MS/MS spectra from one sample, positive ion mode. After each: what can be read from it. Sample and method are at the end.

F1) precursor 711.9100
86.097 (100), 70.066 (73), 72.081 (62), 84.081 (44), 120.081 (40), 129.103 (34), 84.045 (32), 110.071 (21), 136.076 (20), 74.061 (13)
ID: Small ions: 136.076 C8H10NO+, 129.103 C6H13N2O+, 120.081 C8H10N+, 110.071 C5H8N3+, 86.097 C5H12N+, 84.081 C5H10N+, 84.045 C4H6NO+, 74.061 C3H8NO+, 72.081 C4H10N+, 70.066 C4H8N+. tR 291 s.

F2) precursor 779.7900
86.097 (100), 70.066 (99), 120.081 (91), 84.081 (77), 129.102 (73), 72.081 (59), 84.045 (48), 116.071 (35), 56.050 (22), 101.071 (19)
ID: Small ions: 120.081 C8H10N+, 116.071 C5H10NO2+, 101.071 C4H9N2O+, 86.097 C5H12N+, 84.081 C5H10N+, 84.045 C4H6NO+, 72.081 C4H10N+, 70.066 C4H8N+, 56.050 C3H6N+. tR 267 s.

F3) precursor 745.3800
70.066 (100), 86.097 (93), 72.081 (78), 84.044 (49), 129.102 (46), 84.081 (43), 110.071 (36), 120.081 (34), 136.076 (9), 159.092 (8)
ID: Small ions: 159.092 C10H11N2+, 129.102 C6H13N2O+, 120.081 C8H10N+, 110.071 C5H8N3+, 86.097 C5H12N+, 84.081 C5H10N+, 84.044 C4H6NO+, 72.081 C4H10N+, 70.066 C4H8N+. tR 333 s.

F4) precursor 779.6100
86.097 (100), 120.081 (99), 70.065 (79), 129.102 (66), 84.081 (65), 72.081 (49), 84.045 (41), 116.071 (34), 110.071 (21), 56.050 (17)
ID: Small ions: 120.081 C8H10N+, 116.071 C5H10NO2+, 110.071 C5H8N3+, 86.097 C5H12N+, 84.081 C5H10N+, 84.045 C4H6NO+, 72.081 C4H10N+, 70.065 C4H8N+, 56.050 C3H6N+. tR 267 s.

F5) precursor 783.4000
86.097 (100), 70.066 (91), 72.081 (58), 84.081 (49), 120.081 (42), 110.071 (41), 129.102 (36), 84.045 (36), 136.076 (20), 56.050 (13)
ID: Small ions: 136.076 C8H10NO+, 129.102 C6H13N2O+, 120.081 C8H10N+, 110.071 C5H8N3+, 86.097 C5H12N+, 84.081 C5H10N+, 84.045 C4H6NO+, 72.081 C4H10N+, 70.066 C4H8N+, 56.050 C3H6N+. tR 297 s.

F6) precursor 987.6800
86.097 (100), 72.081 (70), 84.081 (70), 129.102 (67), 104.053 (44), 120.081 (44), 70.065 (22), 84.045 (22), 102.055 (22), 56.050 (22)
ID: Small ions: 129.102 C6H13N2O+, 120.081 C8H10N+, 102.055 C4H8NO2+, 86.097 C5H12N+, 84.081 C5H10N+, 84.045 C4H6NO+, 72.081 C4H10N+, 70.065 C4H8N+, 56.050 C3H6N+. tR 266 s.

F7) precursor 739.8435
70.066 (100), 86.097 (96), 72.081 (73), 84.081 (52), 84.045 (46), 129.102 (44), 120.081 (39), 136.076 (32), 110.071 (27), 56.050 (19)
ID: Small ions: 136.076 C8H10NO+, 129.102 C6H13N2O+, 120.081 C8H10N+, 110.071 C5H8N3+, 86.097 C5H12N+, 84.081 C5H10N+, 84.045 C4H6NO+, 72.081 C4H10N+, 70.066 C4H8N+, 56.050 C3H6N+. tR 308 s.

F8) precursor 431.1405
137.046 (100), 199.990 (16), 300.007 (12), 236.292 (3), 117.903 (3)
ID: Ion C16H23N4O10+, likely [M+H]+ of C16H22N4O10; structure open. This scan alone may not settle the call. (p = 0.88). tR 21 s.
Fragment ions: m/z 137.046 C5H5N4O+

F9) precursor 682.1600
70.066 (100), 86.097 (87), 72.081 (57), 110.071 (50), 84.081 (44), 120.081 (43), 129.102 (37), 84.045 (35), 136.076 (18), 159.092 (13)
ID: Small ions: 159.092 C10H11N2+, 136.076 C8H10NO+, 129.102 C6H13N2O+, 120.081 C8H10N+, 110.071 C5H8N3+, 86.097 C5H12N+, 84.081 C5H10N+, 84.045 C4H6NO+, 72.081 C4H10N+, 70.066 C4H8N+. tR 283 s.

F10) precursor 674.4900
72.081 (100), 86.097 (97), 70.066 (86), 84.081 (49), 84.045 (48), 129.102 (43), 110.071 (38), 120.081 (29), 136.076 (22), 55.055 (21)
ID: Small ions: 136.076 C8H10NO+, 129.102 C6H13N2O+, 120.081 C8H10N+, 110.071 C5H8N3+, 86.097 C5H12N+, 84.081 C5H10N+, 84.045 C4H6NO+, 72.081 C4H10N+, 70.066 C4H8N+, 55.055 C4H7+. tR 270 s.

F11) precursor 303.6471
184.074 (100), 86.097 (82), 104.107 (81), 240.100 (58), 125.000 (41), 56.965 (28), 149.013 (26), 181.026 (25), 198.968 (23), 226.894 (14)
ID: Small ions: 86.097 C5H12N+. tR 354 s.

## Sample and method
Species: Mus musculus
MS platform: Q Exactive
Study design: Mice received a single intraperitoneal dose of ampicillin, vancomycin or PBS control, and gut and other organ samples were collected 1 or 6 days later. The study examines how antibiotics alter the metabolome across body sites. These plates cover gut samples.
Run details: extract: methanol-water (1:1); material: esophagus; method: reverse phase C18, positive ESI, Q Exactive
Title: ABX 3D Mouse Plates 1-16
